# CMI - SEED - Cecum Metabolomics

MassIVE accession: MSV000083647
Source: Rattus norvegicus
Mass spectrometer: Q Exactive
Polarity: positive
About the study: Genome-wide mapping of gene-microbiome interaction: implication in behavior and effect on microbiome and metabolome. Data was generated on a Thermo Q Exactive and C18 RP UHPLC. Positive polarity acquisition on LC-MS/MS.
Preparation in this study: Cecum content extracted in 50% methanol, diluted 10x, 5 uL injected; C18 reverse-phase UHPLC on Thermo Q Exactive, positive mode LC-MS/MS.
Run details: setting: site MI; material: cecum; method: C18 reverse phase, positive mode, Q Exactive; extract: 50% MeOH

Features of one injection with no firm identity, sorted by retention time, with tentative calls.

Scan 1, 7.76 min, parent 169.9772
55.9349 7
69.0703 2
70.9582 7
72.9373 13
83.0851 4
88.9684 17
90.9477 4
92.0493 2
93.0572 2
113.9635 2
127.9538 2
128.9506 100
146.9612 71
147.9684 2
Likely inorganic or metal-containing ion. Estimated probability 0.80.

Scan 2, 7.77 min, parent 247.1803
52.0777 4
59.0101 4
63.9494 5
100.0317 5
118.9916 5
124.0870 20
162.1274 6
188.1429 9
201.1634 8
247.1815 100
Assigned ions: 188.1429 C13H18N+, 162.1274 C11H16N+. Tentative composition C15H23N2O+.

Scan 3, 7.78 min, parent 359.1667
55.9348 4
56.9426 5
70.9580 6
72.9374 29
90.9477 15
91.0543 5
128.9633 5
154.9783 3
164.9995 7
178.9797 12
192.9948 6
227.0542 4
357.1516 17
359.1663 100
Likely iron adduct ion: FeC17H34NOCl+. Estimated probability 0.75.

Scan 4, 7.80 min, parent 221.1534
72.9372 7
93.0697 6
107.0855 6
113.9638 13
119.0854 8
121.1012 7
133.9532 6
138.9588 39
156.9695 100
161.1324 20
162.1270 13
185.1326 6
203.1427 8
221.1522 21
Tentative composition C14H21O2+. The call may need more than this one scan. Some main peaks are unassigned, so the spectrum may be mixed.

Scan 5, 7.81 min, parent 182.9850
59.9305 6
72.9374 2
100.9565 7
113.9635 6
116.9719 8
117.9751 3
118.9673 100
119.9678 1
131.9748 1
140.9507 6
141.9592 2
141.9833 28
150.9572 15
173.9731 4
Likely inorganic or metal-containing ion. Estimated probability 0.80.

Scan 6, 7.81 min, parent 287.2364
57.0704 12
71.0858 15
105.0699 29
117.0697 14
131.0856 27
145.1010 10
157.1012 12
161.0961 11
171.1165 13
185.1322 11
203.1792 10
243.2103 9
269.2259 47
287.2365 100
Peaks explained: 269.2259 C20H29+, 131.0856 C10H11+, 105.0699 C8H9+. Likely formula C20H32O2 ([M+H-H2O]+, ion C20H31O+). Estimated probability 0.86.

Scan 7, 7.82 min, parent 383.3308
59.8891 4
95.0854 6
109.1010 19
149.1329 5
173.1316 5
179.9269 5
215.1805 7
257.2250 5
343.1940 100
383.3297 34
By mass alone: 109.1010 C8H13+, 95.0854 C7H11+.

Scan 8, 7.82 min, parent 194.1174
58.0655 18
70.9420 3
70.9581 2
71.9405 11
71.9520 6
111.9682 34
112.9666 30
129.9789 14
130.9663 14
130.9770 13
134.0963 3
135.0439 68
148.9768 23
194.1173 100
Assigned ions: 135.0439 C8H7O2+, 58.0655 C3H8N+. Likely formula C11H16NO2 ([M]+, ion C11H16NO2+).

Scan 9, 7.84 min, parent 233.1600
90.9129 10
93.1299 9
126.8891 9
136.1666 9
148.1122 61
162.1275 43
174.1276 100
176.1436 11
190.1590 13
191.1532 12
No confident match or formula.

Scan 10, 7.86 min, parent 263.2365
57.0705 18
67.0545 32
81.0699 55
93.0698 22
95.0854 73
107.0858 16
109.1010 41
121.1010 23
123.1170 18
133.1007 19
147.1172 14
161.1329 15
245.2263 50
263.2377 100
Assigned ions: 245.2263 C18H29+, 121.1010 C9H13+, 109.1010 C8H13+, 95.0854 C7H11+, 81.0699 C6H9+, 67.0545 C5H7+. The ion is C18H31O+. Estimated probability 1.00.

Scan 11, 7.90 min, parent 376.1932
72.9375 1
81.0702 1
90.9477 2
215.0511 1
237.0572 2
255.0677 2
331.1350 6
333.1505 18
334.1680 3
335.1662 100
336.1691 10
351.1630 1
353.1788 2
Formula candidates: C21H30NO3S+ (score 0.22, explains 61%).

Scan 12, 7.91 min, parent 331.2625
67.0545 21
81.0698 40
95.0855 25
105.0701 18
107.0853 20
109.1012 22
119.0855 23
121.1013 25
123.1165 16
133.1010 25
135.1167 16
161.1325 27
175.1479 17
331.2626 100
Fragments: 161.1325 C12H17+, 133.1010 C10H13+, 121.1013 C9H13+, 81.0698 C6H9+. Tentatively the lipid FA 22:4;O (C22H36O3, [M+H-H2O]+). Estimated probability 0.82.

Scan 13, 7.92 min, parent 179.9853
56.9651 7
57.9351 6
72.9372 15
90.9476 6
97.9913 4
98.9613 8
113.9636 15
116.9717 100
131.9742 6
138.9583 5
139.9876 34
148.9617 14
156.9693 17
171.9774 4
Likely iron adduct ion: FeC5H6N3O+. Estimated probability 0.97.

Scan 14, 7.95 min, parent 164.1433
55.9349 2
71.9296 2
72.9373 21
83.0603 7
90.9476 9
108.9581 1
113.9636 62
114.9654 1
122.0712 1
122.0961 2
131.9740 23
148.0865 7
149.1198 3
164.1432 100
Likely inorganic or metal-containing ion. Estimated probability 0.80.

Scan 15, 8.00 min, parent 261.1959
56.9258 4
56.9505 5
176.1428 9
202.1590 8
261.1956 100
Assigned ions: 202.1590 C14H20N+, 176.1428 C12H18N+. Likely formula C16H24N2O ([M+H]+, ion C16H25N2O+). Estimated probability 0.88.

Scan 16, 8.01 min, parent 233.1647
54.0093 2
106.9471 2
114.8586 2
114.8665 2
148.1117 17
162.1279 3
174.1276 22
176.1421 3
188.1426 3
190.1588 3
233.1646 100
Peaks explained: 190.1588 C13H20N+, 188.1426 C13H18N+, 174.1276 C12H16N+, 162.1279 C11H16N+, 148.1117 C10H14N+. Likely formula C14H20N2O ([M+H]+, ion C14H21N2O+). Estimated probability 0.79.

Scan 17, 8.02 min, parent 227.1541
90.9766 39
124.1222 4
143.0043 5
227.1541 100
Tentative composition C15H19N2+.

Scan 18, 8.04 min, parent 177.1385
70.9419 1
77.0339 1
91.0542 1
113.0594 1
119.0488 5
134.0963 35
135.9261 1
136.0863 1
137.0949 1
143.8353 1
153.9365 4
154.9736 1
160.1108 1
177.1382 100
The ion is C11H17N2+. A better scan would help confirm this. Estimated probability 0.98.
Chance of each structure for C11H16N2 [M+H]+: 1-methyl-3-phenylpiperazine, CN1CCNC(c2ccccc2)C1: 14% | 1-(3-Methylphenyl)piperazine, Cc1cccc(N2CCNCC2)c1: 9% | 1-(4-methylphenyl)piperazine, Cc1ccc(N2CCNCC2)cc1: 3% | not listed: 74%

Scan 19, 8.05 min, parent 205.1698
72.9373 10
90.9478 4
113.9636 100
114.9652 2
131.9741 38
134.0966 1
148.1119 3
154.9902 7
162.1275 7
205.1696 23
Tentative composition C13H21N2+. The call may need more than this one scan. Some main peaks are unassigned, so the spectrum may be mixed.

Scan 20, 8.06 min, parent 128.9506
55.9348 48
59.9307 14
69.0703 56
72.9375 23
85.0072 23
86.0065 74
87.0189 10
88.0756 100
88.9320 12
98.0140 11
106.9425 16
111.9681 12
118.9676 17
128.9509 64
Likely iron adduct ion: FeC2H3NO2+. A better scan would help confirm this. Estimated probability 0.95.

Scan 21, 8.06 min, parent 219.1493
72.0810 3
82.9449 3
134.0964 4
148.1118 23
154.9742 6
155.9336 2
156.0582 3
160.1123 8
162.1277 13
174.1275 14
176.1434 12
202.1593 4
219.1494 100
Peaks explained: 176.1434 C12H18N+, 174.1275 C12H16N+, 162.1277 C11H16N+, 148.1118 C10H14N+. Likely formula C13H18N2O ([M+H]+, ion C13H19N2O+). Estimated probability 0.85.

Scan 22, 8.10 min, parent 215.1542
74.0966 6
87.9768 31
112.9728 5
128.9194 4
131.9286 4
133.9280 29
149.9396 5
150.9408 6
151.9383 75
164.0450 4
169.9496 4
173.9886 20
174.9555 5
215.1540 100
Likely inorganic or metal-containing ion. Estimated probability 0.80.

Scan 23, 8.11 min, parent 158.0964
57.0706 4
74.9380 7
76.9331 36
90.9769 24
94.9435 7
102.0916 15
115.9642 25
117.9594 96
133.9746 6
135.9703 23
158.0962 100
Likely inorganic or metal-containing ion. Estimated probability 0.80.

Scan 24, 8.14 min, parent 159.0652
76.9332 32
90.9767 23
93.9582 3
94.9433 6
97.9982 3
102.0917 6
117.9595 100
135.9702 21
Likely inorganic or metal-containing ion. Estimated probability 0.80.

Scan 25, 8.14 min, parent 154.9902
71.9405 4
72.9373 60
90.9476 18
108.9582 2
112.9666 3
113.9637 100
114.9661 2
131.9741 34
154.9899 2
Likely inorganic or metal-containing ion. Estimated probability 0.80.

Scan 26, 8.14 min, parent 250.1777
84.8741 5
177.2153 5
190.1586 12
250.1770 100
Tentative composition C13H25NNaO2+. Another ion of the same compound would help confirm this. Estimated probability 0.51.

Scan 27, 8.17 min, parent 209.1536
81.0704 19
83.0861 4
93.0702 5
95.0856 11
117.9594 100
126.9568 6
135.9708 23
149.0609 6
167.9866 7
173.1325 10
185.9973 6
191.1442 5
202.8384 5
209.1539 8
Peaks explained: 173.1325 C13H17+, 95.0856 C7H11+, 93.0702 C7H9+, 83.0861 C6H11+, 81.0704 C6H9+. Tentative composition C13H21O2+. Some main peaks are unassigned, so the spectrum may be mixed.

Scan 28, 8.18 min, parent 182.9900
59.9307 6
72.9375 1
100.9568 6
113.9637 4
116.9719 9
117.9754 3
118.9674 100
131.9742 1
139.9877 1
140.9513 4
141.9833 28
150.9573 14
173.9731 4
Likely inorganic or metal-containing ion. Estimated probability 0.80.

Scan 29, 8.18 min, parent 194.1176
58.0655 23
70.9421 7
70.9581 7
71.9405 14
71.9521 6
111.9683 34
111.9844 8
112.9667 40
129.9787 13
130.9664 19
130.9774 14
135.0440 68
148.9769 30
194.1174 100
Fragment formulas: 135.0440 C8H7O2+, 58.0655 C3H8N+. Likely formula C11H16NO2 ([M]+, ion C11H16NO2+).
